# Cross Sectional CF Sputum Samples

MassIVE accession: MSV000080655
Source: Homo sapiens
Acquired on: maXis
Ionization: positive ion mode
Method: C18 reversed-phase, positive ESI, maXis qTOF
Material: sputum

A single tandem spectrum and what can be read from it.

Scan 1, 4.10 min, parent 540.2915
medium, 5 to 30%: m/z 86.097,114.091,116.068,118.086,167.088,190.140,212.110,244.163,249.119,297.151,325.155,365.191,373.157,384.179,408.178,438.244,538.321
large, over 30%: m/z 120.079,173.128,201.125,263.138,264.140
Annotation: Fragments with one fitting formula: 118.086 C5H12NO2+, 86.097 C5H12N+. Commonly read as 86.097 (leucine or isoleucine immonium), though other structures fit.
